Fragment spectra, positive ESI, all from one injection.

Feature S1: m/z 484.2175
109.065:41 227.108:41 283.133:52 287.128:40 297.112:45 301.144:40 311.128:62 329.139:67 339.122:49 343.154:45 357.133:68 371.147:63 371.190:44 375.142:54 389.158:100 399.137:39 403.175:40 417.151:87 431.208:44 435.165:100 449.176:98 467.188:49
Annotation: Likely formula C23H30O10 ([M+NH4]+, ion C23H34NO10+). Elutes at 7.1 min.

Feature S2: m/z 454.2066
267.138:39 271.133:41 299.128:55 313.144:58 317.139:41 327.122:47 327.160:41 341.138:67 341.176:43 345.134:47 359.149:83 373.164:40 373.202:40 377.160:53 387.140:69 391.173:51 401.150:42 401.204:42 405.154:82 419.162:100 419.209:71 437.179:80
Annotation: The ion is C22H32NO9+. Elutes at 7.2 min.

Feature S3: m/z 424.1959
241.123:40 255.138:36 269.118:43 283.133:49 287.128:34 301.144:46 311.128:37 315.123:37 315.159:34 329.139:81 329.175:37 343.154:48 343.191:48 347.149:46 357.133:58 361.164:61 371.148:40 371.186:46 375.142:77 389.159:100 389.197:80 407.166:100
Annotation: Likely formula C21H26O8 ([M+NH4]+, ion C21H30NO8+). Elutes at 7.2 min.
Peak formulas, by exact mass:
347.149 C19H23O6+
329.175 C20H25O4+
329.139 C19H21O5+
315.159 C19H23O4+
315.123 C18H19O5+
301.144 C18H21O4+
287.128 C17H19O4+
283.133 C18H19O3+
255.138 C17H19O2+
241.123 C16H17O2+

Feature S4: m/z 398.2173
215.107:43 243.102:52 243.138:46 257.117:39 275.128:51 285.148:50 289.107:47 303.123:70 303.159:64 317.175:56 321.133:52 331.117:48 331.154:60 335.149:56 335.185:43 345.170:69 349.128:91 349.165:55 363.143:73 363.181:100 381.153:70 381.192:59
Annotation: Likely formula C20H28O7 ([M+NH4]+, ion C20H32NO7+). Elutes at 7.2 min.

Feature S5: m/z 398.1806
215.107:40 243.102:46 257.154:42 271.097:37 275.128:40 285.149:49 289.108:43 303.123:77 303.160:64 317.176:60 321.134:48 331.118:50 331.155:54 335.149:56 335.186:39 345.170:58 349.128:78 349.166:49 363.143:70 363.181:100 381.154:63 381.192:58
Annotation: Likely formula C19H24O8 ([M+NH4]+, ion C19H28NO8+). Elutes at 7.2 min.
Peak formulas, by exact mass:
349.128 C18H21O7+
335.149 C18H23O6+
331.118 C18H19O6+
321.134 C17H21O6+
303.160 C18H23O4+
303.123 C17H19O5+
289.108 C16H17O5+
285.149 C18H21O3+
275.128 C16H19O4+
271.097 C16H15O4+
257.154 C17H21O2+
215.107 C14H15O2+

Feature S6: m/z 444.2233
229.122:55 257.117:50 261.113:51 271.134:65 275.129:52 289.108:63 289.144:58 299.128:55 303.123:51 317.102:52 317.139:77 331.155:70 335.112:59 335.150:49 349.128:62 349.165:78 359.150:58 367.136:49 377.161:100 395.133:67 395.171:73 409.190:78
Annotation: Likely formula C21H30O9 ([M+NH4]+, ion C21H34NO9+). Elutes at 7.3 min.

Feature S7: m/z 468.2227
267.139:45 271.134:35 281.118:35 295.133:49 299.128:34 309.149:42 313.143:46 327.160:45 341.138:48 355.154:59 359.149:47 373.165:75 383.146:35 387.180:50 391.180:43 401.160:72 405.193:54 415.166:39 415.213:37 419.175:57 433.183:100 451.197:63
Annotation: Likely formula C23H30O9 ([M+NH4]+, ion C23H34NO9+). Elutes at 7.3 min.
Peak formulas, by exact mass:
451.197 C23H31O9+
405.193 C22H29O7+
401.160 C22H25O7+
387.180 C22H27O6+
373.165 C21H25O6+
359.149 C20H23O6+
355.154 C21H23O5+
327.160 C20H23O4+
309.149 C20H21O3+
271.134 C17H19O3+

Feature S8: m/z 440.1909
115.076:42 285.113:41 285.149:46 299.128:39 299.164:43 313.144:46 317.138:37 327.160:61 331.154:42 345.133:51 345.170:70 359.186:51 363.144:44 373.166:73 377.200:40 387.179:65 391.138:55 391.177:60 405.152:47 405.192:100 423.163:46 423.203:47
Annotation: Likely formula C21H26O9 ([M+NH4]+, ion C21H30NO9+). Elutes at 7.3 min.

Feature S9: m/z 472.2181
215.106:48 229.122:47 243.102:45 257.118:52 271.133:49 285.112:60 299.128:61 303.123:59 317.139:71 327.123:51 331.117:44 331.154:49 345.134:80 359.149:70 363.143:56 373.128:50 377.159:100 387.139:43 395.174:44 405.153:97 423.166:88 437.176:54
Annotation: Likely formula C22H30O10 ([M+NH4]+, ion C22H34NO10+). Elutes at 7.3 min.

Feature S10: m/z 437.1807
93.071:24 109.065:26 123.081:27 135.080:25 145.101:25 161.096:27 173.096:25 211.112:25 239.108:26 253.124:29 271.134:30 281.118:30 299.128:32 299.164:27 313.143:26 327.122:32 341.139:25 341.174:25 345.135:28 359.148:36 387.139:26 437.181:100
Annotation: Best ion formula, uncertain: C22H29O9+. Elutes at 7.3 min.
Peak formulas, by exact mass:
437.181 precursor
345.135 C19H21O6+
341.139 C20H21O5+
299.164 C19H23O3+
299.128 C18H19O4+
271.134 C17H19O3+
253.124 C17H17O2+
239.108 C16H15O2+
211.112 C15H15O+
173.096 C12H13O+
161.096 C11H13O+
145.101 C11H13+
135.080 C9H11O+
123.081 C8H11O+
109.065 C7H9O+
93.071 C7H9+

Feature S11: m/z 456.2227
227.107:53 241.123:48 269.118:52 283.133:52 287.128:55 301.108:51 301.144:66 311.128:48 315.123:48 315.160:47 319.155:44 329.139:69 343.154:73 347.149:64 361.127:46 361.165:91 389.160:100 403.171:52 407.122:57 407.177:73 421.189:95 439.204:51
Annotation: Likely formula C22H30O9 ([M+NH4]+, ion C22H34NO9+). Elutes at 7.3 min.

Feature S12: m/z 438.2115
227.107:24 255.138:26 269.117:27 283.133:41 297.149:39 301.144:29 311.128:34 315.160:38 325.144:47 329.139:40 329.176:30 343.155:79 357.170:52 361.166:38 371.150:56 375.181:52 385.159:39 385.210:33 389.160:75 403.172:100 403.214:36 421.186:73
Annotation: The ion is C22H32NO8+. Elutes at 7.4 min.
Peak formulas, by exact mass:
389.160 C21H25O7+
385.210 C19H31NO7+•
375.181 C21H27O6+
371.150 C21H23O6+
361.166 C20H25O6+
357.170 C21H25O5+
343.155 C20H23O5+
329.176 C20H25O4+
329.139 C19H21O5+
325.144 C20H21O4+
315.160 C19H23O4+
311.128 C19H19O4+
301.144 C18H21O4+
297.149 C19H21O3+
255.138 C17H19O2+
227.107 C15H15O2+

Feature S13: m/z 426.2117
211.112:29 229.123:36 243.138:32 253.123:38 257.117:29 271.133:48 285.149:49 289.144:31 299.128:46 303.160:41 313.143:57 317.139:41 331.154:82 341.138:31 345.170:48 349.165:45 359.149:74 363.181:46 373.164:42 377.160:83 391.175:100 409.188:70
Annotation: Likely formula C21H28O8 ([M+NH4]+, ion C21H32NO8+). Elutes at 7.4 min.
Peak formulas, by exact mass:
409.188 C21H29O8+
377.160 C20H25O7+
363.181 C20H27O6+
359.149 C20H23O6+
349.165 C19H25O6+
345.170 C20H25O5+
331.154 C19H23O5+
317.139 C18H21O5+
303.160 C18H23O4+
299.128 C18H19O4+
289.144 C17H21O4+
285.149 C18H21O3+
243.138 C16H19O2+
229.123 C15H17O2+
211.112 C15H15O+

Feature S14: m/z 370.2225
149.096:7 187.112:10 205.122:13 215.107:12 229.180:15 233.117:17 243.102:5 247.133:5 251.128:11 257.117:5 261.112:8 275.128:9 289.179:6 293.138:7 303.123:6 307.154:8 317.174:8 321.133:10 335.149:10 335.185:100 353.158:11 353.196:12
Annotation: Likely formula C19H28O6 ([M+NH4]+, ion C19H32NO6+). Elutes at 7.4 min.

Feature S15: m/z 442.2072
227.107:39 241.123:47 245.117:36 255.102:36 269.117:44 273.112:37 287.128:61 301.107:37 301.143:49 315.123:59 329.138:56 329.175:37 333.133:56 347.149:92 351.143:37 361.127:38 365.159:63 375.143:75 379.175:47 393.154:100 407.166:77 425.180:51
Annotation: Likely formula C21H28O9 ([M+NH4]+, ion C21H32NO9+). Elutes at 7.4 min.

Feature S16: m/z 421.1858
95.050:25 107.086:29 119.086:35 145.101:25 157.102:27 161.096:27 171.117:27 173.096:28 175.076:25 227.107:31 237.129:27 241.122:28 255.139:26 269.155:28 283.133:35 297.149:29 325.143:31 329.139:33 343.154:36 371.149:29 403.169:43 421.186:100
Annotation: Likely formula C22H28O8 ([M+H]+, ion C22H29O8+). Elutes at 7.4 min.
Peak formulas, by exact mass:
421.186 precursor
371.149 C21H23O6+
343.154 C20H23O5+
329.139 C19H21O5+
297.149 C19H21O3+
283.133 C18H19O3+
269.155 C18H21O2+
255.139 C17H19O2+
237.129 C17H17O+
227.107 C15H15O2+
175.076 C11H11O2+
173.096 C12H13O+
171.117 C13H15+
161.096 C11H13O+
157.102 C12H13+
145.101 C11H13+
119.086 C9H11+
107.086 C8H11+
95.050 C6H7O+

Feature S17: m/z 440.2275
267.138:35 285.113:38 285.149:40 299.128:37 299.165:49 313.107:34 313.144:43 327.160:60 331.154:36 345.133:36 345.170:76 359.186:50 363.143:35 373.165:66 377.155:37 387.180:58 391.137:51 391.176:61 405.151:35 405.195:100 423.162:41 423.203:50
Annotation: Likely formula C22H30O8 ([M+NH4]+, ion C22H34NO8+). Elutes at 7.4 min.

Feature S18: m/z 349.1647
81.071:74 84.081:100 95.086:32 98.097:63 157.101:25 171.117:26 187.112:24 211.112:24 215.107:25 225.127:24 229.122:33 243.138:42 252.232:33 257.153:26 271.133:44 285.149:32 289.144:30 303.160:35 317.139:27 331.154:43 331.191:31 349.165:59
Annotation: Neutral losses: H2O to 331.154, CH2O2 to 303.160, C2H4O2 to 289.144, CH2O2 + H2O to 285.149. By mass alone: 171.117 C13H15+, 157.101 C12H13+, 98.097 C6H12N+, 95.086 C7H11+, 84.081 C5H10N+, 81.071 C6H9+. No confident formula. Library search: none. Elutes at 7.5 min.

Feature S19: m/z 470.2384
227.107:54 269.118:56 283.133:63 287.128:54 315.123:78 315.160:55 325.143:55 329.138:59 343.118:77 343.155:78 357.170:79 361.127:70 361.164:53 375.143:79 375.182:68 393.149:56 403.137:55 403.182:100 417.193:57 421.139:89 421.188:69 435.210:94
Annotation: The ion is C23H36NO9+. Elutes at 7.5 min.

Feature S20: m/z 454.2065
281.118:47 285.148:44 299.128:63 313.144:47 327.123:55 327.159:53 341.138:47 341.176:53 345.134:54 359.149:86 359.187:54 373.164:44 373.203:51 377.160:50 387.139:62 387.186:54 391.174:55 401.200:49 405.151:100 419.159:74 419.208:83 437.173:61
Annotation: Likely formula C22H28O9 ([M+NH4]+, ion C22H32NO9+). Elutes at 7.6 min.

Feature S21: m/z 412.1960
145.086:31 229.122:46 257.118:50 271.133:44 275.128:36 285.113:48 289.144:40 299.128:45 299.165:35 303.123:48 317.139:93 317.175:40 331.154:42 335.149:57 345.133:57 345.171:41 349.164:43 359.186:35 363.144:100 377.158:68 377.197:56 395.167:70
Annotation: Likely formula C20H26O8 ([M+NH4]+, ion C20H30NO8+). Elutes at 7.7 min.

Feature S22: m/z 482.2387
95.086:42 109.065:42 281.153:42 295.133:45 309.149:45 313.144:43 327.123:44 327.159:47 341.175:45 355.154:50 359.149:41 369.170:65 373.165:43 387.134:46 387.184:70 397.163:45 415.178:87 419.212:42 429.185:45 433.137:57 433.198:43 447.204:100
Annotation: The ion is C24H36NO9+. This scan alone may not settle the call. Elutes at 7.7 min.

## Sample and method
Source given for the study: environmental samples
Instrument: Q Exactive
Preparation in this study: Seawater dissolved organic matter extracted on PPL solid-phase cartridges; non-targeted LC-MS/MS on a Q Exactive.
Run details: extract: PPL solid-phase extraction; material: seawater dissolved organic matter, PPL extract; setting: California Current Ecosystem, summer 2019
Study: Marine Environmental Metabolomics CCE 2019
